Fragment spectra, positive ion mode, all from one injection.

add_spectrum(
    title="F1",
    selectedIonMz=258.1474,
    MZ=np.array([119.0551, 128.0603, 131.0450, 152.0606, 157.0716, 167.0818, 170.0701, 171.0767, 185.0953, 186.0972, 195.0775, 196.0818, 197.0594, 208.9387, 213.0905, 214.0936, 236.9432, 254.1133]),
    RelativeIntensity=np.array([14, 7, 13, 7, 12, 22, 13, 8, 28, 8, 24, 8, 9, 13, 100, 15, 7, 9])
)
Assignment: Precursor loses C2H7N to 213.0905. Tentative formulas, best first: C16H20NO2+, score 0.23. RT = 3.0 min

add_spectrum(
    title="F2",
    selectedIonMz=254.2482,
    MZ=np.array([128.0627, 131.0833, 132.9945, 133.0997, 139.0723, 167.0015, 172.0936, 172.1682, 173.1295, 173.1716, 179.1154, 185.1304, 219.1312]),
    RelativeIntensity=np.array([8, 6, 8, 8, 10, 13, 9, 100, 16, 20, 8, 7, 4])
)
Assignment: Ion formula C16H32NO+; adduct and structure open. A better scan would help confirm this. RT = 6.5 min.
Chance of each structure for C16H31NO [M+H]+: N-cyclohexyldecanamide, CCCCCCCCCC(=O)NC1CCCCC1, p=0.20; none of these, p=0.80

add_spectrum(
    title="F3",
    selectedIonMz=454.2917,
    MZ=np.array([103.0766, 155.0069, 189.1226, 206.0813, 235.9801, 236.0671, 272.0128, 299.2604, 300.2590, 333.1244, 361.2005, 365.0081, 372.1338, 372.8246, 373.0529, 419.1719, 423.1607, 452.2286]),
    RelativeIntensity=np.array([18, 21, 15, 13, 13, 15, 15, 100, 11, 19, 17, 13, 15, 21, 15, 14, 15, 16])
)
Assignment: Ion formula probably C21H45NO7P+. RT = 5.7 min

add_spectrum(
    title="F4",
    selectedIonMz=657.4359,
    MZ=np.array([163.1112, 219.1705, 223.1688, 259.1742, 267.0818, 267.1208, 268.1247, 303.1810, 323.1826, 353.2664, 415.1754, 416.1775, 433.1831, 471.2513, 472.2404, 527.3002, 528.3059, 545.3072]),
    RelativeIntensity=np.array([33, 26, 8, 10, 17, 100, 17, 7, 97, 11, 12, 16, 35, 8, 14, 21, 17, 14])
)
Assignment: [M+H]+ of C39H60O8; best candidate, uncertain: CC(C)(C)c1cc(CCC(=O)OCC(CO)(CO)COC(=O)CCc2cc(C(C)(C)C)c(O)c(C(C)(C)C)c2)cc(C(C)(C)C)c1O. Likely class: Benzene and substituted derivatives. RT = 7.5 min.
Chance of each structure for C39H60O8 [M+H]+: CC(C)(C)c1cc(CCC(=O)OCC(CO)(CO)COC(=O)CCc2cc(C(C)(C)C)c(O)c(C(C)(C)C)c2)cc(C(C)(C)C)c1O, p=0.59; CC(C)(C)c1cc(CCC(=O)OCC(C)(COC(=O)CCc2cc(C(C)(C)C)c(O)c(C(C)(C)C)c2)C(O)O)cc(C(C)(C)C)c1O, p=0.07; none of these, p=0.34

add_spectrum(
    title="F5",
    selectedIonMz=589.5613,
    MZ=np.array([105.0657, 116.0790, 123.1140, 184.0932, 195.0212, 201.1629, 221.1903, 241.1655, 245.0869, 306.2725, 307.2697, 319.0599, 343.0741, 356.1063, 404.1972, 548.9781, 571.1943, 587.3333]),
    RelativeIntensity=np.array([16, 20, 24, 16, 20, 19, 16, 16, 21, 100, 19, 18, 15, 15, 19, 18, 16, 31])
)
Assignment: Not annotated. RT = 8.0 min

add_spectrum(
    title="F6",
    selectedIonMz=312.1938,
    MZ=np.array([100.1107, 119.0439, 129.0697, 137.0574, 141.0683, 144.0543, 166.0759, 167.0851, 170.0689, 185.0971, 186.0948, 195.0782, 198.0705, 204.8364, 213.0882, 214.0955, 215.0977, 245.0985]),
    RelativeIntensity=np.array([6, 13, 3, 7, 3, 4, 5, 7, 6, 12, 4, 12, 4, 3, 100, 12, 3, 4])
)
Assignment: Ion formula probably C20H26NO2+. A better scan would help confirm this. Much of the strong signal is not assigned to this ion. RT = 3.7 min

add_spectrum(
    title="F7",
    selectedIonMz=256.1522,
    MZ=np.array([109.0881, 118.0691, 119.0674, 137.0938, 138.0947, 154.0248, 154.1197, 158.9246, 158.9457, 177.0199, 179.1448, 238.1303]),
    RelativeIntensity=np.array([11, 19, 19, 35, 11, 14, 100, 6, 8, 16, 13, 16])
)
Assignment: Ion formula probably C13H22NO4+. A better scan would help confirm this. Much of the strong signal is not assigned to this ion. RT = 3.5 min

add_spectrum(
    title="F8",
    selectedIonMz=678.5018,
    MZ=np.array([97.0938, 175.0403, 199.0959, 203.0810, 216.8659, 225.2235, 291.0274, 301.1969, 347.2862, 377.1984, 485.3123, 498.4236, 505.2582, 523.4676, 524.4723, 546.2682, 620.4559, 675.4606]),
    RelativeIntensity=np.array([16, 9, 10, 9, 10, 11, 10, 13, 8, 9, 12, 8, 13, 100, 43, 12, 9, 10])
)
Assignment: Ion formula probably C36H73NO8P+. A better scan would help confirm this. RT = 7.2 min

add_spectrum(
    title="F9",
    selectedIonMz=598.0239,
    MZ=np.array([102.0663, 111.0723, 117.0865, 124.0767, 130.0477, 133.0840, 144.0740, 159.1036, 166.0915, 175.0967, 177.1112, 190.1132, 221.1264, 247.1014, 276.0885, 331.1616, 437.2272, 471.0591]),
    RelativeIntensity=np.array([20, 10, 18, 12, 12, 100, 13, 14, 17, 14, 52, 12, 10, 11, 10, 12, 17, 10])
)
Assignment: Fragments with one fitting formula: 124.0767 C7H10NO+. RT = 4.6 min

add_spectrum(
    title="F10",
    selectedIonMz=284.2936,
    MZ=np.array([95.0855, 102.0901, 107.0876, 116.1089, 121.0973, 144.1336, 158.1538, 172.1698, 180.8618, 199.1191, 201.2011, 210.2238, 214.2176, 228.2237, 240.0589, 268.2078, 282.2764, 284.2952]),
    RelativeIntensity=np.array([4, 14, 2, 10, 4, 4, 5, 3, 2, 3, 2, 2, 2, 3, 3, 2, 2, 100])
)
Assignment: Likely formula C18H37NO ([M+H]+, ion C18H38NO+). RT = 7.8 min

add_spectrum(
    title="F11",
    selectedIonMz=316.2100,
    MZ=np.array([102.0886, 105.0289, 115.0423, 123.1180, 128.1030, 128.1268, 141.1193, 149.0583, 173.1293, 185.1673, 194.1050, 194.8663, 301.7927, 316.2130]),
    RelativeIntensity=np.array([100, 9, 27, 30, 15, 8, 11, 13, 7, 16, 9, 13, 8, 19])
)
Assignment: Ion formula C16H30NO5+; adduct and structure open. A better scan would help confirm this. RT = 2.3 min

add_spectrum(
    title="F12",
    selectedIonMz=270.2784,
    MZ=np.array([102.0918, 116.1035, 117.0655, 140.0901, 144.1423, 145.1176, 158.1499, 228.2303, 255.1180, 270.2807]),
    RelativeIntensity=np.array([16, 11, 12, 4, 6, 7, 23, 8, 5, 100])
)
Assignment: Precursor loses C3H6 to 228.2303. Ion formula probably C17H36NO+. A better scan would help confirm this. RT = 7.4 min

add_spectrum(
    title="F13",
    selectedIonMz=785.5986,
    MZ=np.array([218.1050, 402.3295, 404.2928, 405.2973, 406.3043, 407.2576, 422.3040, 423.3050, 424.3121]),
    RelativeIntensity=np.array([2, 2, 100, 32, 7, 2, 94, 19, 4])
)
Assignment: Likely formula C26H39NO ([2M+Na]+, ion C52H78N2NaO2+). Another ion of the same compound would help confirm this. RT = 7.6 min

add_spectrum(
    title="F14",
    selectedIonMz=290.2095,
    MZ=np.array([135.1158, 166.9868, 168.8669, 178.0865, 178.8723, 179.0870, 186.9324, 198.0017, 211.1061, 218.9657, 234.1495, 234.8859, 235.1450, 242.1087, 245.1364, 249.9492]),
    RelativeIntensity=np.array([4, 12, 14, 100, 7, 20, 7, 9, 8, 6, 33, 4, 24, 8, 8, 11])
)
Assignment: Tentative formulas, best first: C18H28NO2+, score 0.21. RT = 5.7 min

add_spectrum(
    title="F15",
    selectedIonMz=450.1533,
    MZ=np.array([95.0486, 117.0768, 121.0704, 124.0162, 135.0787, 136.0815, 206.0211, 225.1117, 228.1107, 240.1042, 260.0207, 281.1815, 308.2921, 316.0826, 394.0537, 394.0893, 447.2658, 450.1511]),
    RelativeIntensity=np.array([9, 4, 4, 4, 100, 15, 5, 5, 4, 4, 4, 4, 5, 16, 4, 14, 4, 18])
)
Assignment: Precursor loses C4H8 to 394.0893. Ion formula probably C26H28NO2S2+. Much of the strong signal is not assigned to this ion. RT = 7.0 min

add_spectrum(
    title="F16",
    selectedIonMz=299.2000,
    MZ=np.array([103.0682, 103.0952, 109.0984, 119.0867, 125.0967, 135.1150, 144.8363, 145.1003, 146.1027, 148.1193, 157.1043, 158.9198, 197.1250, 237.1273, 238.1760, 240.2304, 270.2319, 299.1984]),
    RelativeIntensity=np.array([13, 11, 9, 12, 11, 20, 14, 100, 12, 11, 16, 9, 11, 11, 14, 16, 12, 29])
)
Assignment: Ion formula probably C20H27O2+. RT = 5.1 min

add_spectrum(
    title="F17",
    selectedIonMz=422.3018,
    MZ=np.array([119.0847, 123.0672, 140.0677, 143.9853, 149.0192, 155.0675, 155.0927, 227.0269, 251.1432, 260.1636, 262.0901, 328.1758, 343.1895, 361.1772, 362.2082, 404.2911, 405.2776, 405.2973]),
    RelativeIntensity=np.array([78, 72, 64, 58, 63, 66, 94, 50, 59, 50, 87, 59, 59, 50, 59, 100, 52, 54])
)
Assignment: Precursor loses NH3 to 405.2776, H2O to 404.2911. RT = 7.6 min

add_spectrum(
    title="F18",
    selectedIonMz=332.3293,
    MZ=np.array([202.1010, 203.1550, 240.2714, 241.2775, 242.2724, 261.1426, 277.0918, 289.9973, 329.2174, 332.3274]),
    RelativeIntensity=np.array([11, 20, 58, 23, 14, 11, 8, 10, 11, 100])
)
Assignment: Ion formula probably C23H42N+. Much of the strong signal is not assigned to this ion. RT = 6.6 min

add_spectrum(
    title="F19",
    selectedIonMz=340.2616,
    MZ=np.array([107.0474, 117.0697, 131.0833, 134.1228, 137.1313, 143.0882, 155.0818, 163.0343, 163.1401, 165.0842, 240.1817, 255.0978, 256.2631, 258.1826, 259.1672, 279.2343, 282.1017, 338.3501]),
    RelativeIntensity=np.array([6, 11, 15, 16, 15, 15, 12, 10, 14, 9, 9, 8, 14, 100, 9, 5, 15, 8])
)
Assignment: Fragments with one fitting formula: 117.0697 C9H9+. Tentative formulas, best first: C23H34NO+, score 0.17. RT = 6.8 min

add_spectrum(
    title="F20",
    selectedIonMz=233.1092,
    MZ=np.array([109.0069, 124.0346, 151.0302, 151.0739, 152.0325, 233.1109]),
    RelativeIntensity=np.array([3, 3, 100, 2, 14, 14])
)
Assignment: Ion formula C13H17N2S+; adduct and structure open. A better scan would help confirm this. Much of the strong signal is not assigned to this ion. RT = 4.3 min

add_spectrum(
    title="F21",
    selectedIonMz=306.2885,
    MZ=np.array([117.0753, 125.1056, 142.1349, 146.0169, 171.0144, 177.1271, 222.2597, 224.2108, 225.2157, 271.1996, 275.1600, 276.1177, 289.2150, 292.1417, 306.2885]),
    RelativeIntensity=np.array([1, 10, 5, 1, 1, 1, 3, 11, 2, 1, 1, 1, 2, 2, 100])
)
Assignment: [M+H]+ of C19H35N3, probably 1,2,3-tricyclohexylguanidine, C1CCC(N=C(NC2CCCCC2)NC2CCCCC2)CC1. RT = 5.5 min

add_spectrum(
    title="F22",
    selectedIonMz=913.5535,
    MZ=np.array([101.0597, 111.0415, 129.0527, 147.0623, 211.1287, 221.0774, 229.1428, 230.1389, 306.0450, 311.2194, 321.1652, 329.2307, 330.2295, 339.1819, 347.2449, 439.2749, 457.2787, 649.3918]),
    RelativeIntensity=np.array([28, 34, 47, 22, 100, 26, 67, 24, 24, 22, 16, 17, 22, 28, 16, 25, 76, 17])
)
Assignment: Ion formula probably C48H81O16+. Another ion of the same compound would help confirm this. Much of the strong signal is not assigned to this ion. RT = 7.9 min

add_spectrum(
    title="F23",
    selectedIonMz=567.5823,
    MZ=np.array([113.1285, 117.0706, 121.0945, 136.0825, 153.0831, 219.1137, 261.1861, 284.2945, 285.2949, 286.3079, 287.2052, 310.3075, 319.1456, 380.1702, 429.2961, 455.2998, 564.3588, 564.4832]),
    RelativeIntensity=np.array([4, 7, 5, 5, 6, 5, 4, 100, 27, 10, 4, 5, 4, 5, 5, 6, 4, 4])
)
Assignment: Ion formula probably C36H75N2O2+. RT = 8.0 min

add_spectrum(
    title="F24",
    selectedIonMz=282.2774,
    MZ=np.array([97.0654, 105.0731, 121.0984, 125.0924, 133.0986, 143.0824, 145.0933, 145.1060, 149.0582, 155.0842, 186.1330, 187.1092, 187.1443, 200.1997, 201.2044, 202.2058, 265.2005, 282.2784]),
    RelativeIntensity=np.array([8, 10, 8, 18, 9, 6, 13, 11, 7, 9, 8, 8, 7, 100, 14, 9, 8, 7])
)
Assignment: Ion formula probably C18H36NO+. RT = 7.2 min

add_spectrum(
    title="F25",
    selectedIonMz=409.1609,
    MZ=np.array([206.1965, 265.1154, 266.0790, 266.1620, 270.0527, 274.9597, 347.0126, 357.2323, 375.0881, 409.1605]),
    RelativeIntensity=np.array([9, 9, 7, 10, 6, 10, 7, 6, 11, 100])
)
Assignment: Ion formula probably C22H26NaO6+. A better scan would help confirm this. RT = 5.0 min

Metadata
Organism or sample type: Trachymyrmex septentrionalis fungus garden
Mass spectrometer: maXis
Method: C18 UHPLC, maXis Q-TOF ESI
Extract: DCM:MeOH 2:1
Material: fungus garden
Project: 20180213 NSF FGA metadata MassIVE
Tags: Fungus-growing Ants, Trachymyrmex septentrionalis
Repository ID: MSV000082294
